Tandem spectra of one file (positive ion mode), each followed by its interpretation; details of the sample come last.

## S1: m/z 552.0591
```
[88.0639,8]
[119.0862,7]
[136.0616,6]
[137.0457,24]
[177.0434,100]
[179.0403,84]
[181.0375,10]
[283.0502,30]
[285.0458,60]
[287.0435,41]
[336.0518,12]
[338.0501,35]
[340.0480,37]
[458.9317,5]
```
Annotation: By mass alone: 137.0457 C5H5N4O+, 136.0616 C5H6N5+. Retention time: 2.1 min.

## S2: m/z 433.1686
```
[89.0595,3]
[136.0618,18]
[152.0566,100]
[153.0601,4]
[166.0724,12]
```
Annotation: By mass alone: 166.0724 C6H8N5O+, 136.0618 C5H6N5+. Retention time: 2.7 min.

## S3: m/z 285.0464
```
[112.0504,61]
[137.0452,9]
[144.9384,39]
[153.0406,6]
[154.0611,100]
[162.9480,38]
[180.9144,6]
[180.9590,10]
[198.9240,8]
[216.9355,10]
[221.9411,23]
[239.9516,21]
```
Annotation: By mass alone: 154.0611 C6H8N3O2+, 112.0504 C4H6N3O+. Retention time: 1.6 min.

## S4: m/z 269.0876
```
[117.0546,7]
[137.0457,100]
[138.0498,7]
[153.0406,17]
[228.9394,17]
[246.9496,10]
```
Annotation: [M+H]+ of C10H12N4O5, probably Inosine, O=c1nc[nH]c2c1ncn2C1OC(CO)C(O)C1O. Likely class: Purine nucleosides. Retention time: 1.7 min.
Peaks: 117.0546 = C5H9O3+ (C5H4N4O2 lost) | 137.0457 = C5H5N4O+ (C5H8O4 lost) | 153.0406 = C5H5N4O2+ (C5H8O3 lost)
Chance of each structure for C10H12N4O5 [M+H]+: Inosine, O=c1nc[nH]c2c1ncn2C1OC(CO)C(O)C1O 0.85 | none of these 0.15

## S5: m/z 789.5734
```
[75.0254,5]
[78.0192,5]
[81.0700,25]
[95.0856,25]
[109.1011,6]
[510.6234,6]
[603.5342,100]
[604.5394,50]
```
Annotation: By mass alone: 109.1011 C8H13+, 95.0856 C7H11+, 81.0700 C6H9+. Retention time: 3.3 min.

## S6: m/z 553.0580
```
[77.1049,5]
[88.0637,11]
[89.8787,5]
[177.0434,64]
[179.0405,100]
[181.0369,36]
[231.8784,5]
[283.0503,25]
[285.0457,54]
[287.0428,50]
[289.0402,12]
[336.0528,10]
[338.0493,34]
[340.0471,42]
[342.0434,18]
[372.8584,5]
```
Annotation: Formula candidates: C13H23N4O16P2+, score 0.08. Retention time: 0.8 min.

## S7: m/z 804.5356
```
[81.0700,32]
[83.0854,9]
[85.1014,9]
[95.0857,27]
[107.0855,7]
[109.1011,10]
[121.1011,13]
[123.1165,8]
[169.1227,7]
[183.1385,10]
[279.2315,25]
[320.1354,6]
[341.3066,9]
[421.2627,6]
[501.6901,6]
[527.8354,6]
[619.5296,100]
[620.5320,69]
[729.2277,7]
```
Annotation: By mass alone: 169.1227 C10H17O2+, 123.1165 C9H15+, 121.1011 C9H13+, 109.1011 C8H13+, 107.0855 C8H11+, 95.0857 C7H11+, 85.1014 C6H13+, 83.0854 C6H11+, 81.0700 C6H9+. Retention time: 4.0 min.

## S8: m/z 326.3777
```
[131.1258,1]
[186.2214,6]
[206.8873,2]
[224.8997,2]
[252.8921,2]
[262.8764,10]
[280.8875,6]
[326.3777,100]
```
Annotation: The ion is C22H48N+. This scan alone may not settle the call. Retention time: 3.3 min.

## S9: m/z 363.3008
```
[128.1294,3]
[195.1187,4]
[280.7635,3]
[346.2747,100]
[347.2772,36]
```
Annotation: Best ion formula, uncertain: C22H39N2O2+. Retention time: 3.6 min.
Peaks: 346.2747 = C22H36NO2+ (NH3 lost)

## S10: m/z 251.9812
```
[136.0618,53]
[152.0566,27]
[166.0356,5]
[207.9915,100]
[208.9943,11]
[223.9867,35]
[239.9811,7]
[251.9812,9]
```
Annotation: Mass differences fit CO to 223.9867, CO2 to 207.9915. Retention time: 3.0 min.

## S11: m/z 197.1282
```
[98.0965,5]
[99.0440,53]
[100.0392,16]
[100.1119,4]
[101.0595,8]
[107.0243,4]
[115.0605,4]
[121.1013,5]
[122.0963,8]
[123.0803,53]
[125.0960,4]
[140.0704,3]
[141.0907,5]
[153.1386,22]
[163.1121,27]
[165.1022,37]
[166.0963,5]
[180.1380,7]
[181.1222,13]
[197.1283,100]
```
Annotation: Best ion formula, uncertain: C10H17N2O2+. Retention time: 4.0 min.
Peaks: 98.0965 = C6H12N+ (C4H5NO2 lost) | 99.0440 = C5H7O2+ (C5H10N2 lost) | 100.0392 = C4H6NO2+ (C6H11N lost) | 100.1119 = C6H14N+ (C4H3NO2 lost) | 101.0595 = C5H9O2+ (C5H8N2 lost) | 107.0243 = C5H3N2O+ (C5H14O lost) | 121.1013 = C9H13+ (CH4N2O2 lost) | 122.0963 = C8H12N+ (C2H5NO2 lost) | 123.0803 = C8H11O+ (C2H6N2O lost) | 125.0960 = C8H13O+ (C2H4N2O lost) | 140.0704 = C7H10NO2+ (C3H7N lost) | 141.0907 = C8H13O2+ (C2H4N2 lost) | 153.1386 = C9H17N2+ (CO2 lost) | 165.1022 = C9H13N2O+ (CH4O lost) | 197.1283 = C10H17N2O2+ (precursor)

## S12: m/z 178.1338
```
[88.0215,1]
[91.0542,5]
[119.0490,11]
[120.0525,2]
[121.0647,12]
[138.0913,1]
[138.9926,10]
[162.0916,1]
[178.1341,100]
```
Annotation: By mass alone: 121.0647 C8H9O+, 91.0542 C7H7+. Retention time: 4.0 min.

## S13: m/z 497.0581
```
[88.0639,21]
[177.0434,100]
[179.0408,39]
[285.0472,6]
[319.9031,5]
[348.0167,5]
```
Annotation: Formula candidates: C22H17N4O6S2+, score 0.09. Retention time: 2.2 min.

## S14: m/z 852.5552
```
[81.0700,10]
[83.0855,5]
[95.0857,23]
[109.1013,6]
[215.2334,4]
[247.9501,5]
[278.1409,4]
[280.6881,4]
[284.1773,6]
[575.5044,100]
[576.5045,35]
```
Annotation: By mass alone: 109.1013 C8H13+, 95.0857 C7H11+, 81.0700 C6H9+. Retention time: 3.5 min.

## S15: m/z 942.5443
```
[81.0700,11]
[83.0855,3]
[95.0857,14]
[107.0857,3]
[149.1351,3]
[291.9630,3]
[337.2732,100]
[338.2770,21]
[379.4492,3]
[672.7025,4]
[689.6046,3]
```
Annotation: Best ion formula, uncertain: C45H86NO15P2+. Another ion of the same compound would help confirm this. Retention time: 4.0 min.
Peaks: 81.0700 = C6H9+ | 95.0857 = C7H11+ | 337.2732 = C21H37O3+

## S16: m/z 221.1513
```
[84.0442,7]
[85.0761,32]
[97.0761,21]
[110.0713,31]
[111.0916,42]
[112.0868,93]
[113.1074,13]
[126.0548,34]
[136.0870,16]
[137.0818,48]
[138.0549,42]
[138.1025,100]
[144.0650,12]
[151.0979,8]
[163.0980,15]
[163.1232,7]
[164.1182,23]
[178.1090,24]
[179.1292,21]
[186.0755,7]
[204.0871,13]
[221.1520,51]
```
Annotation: Best ion formula, uncertain: C10H17N6+. The call may need more than this one scan. Retention time: 0.5 min.
Peaks: 85.0761 = C4H9N2+ (C6H8N4 lost) | 97.0761 = C5H9N2+ (C5H8N4 lost) | 110.0713 = C5H8N3+ (C5H9N3 lost) | 111.0916 = C6H11N2+ (C4H6N4 lost) | 112.0868 = C5H10N3+ (C5H7N3 lost) | 113.1074 = C6H13N2+ (C4H4N4 lost) | 136.0870 = C7H10N3+ (C3H7N3 lost) | 137.0818 = C6H9N4+ (C4H8N2 lost) | 138.1025 = C7H12N3+ (C3H5N3 lost) | 151.0979 = C7H11N4+ (C3H6N2 lost) | 163.0980 = C8H11N4+ (C2H6N2 lost) | 164.1182 = C9H14N3+ (CH3N3 lost) | 178.1090 = C8H12N5+ (C2H5N lost) | 179.1292 = C9H15N4+ (CH2N2 lost) | 221.1520 = C10H17N6+ (precursor)

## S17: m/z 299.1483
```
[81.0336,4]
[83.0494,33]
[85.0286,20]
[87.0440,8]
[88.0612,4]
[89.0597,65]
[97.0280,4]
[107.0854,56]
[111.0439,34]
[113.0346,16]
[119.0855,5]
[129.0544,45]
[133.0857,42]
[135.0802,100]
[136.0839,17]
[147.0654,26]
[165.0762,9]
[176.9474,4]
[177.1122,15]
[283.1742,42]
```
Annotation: Best ion formula, uncertain: C15H23O6+. Retention time: 0.8 min.
Peaks: 83.0494 = C5H7O+ | 85.0286 = C4H5O2+ | 87.0440 = C4H7O2+ | 89.0597 = C4H9O2+ | 107.0854 = C8H11+ (C7H12O6 lost) | 111.0439 = C6H7O2+ (C9H16O4 lost) | 119.0855 = C9H11+ (C6H12O6 lost) | 129.0544 = C6H9O3+ (C9H14O3 lost) | 133.0857 = C6H13O3+ (C9H10O3 lost) | 135.0802 = C9H11O+ (C6H12O5 lost) | 147.0654 = C6H11O4+ (C9H12O2 lost) | 165.0762 = C6H13O5+ (C9H10O lost) | 177.1122 = C8H17O4+ (C7H6O2 lost)

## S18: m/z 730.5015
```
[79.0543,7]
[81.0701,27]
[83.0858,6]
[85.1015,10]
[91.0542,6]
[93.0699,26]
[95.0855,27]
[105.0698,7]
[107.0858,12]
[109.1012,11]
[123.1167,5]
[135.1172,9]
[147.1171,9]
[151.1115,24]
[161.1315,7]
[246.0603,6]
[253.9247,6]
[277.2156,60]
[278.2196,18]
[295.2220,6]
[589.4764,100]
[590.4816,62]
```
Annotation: Best ion formula, uncertain: C39H73NO9P+. This scan alone may not settle the call. Retention time: 3.7 min.
Peaks: 79.0543 = C6H7+ | 81.0701 = C6H9+ | 83.0858 = C6H11+ | 85.1015 = C6H13+ | 91.0542 = C7H7+ | 93.0699 = C7H9+ | 95.0855 = C7H11+ | 105.0698 = C8H9+ | 107.0858 = C8H11+ | 109.1012 = C8H13+ | 123.1167 = C9H15+ | 135.1172 = C10H15+ | 147.1171 = C11H15+ | 151.1115 = C10H15O+ | 161.1315 = C12H17+ | 277.2156 = C18H29O2+ | 590.4816 = C37H67O3P+•

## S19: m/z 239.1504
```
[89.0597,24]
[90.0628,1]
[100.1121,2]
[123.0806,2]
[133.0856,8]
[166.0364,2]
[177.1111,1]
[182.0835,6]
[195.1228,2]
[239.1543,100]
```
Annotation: By mass alone: 133.0856 C6H13O3+, 100.1121 C6H14N+, 89.0597 C4H9O2+. Retention time: 2.9 min.

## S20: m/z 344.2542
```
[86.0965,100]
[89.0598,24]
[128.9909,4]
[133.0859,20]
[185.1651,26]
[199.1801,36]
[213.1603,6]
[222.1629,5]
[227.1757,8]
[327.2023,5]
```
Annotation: Tentatively Val-Leu-Ile, CCC(C)C(NC(=O)C(CC(C)C)NC(=O)C(N)C(C)C)C(=O)O or a related isomer (C17H33N3O4, [M+H]+). Likely class: Polypeptides. Retention time: 4.1 min.
Peaks: 86.0965 = C5H12N+ | 185.1651 = C10H21N2O+ (C7H13NO3 lost) | 199.1801 = C11H23N2O+ (C6H11NO3 lost) | 213.1603 = C11H21N2O2+ (C6H13NO2 lost) | 227.1757 = C12H23N2O2+ (C5H11NO2 lost)

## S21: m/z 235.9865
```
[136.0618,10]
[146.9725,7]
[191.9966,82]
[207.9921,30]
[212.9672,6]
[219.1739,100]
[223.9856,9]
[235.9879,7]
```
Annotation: Mass differences fit CO to 207.9921, CO2 to 191.9966. Retention time: 2.7 min.

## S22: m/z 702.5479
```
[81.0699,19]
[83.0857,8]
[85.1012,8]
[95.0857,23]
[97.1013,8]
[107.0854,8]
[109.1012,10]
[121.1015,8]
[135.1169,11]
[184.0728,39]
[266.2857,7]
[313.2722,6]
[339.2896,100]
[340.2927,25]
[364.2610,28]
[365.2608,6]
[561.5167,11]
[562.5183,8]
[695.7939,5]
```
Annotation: By mass alone: 135.1169 C10H15+, 121.1015 C9H13+, 109.1012 C8H13+, 107.0854 C8H11+, 97.1013 C7H13+, 95.0857 C7H11+, 85.1012 C6H13+, 83.0857 C6H11+, 81.0699 C6H9+. Retention time: 3.7 min.

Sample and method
Sample origin: Homo sapiens
Acquired on: Q Exactive
Sample: extract: methanol, then water/methanol 4:1; material: sputum; method: HILIC positive DDA Q Exactive; treatment: tobramycin; clinical group: cystic fibrosis
Project: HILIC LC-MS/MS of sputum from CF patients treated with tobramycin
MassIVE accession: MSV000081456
